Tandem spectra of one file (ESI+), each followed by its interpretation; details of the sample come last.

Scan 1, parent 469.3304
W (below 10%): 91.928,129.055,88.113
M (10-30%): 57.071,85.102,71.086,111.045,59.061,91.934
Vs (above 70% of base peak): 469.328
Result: Best ion formula, uncertain: C28H46NaO4+. Another ion of the same compound would help confirm this. (p = 0.76). RT 8.2 min.
Peaks: 57.071 C4H9+; 71.086 C5H11+; 85.102 C6H13+; 111.045 C6H7O2+; 129.055 C6H9O3+; 469.328 C28H46NaO4+ (precursor)

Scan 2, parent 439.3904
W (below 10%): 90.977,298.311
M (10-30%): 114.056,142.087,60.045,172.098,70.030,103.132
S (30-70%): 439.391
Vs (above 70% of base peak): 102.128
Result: Candidate ion formulas, none certain: C26H51N2O3+ 0.58. Top candidate: [M+H]+ of C26H50N2O3. Assuming C26H51N2O3+: fragments: 298.311 C19H40NO+, 172.098 C8H14NO3+, 142.087 C7H12NO2+, 114.056 C5H8NO2+, 102.128 C6H16N+, 70.030 C3H4NO+, 60.045 C2H6NO+. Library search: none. RT 8.3 min.

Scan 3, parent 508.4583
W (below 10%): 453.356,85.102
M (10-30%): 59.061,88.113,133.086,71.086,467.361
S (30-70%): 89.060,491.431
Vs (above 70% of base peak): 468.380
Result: Best ion formula, uncertain: C28H62NO6+. Much of the strong signal is not assigned to this ion. RT 8.3 min.

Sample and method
Organism: Homo sapiens
Acquired on: Q-Exactive
Preparation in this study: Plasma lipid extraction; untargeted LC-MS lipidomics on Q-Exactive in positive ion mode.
Material: plasma
Method: positive mode LC-MS, Q-Exactive
Clinical group: normal control
Dataset: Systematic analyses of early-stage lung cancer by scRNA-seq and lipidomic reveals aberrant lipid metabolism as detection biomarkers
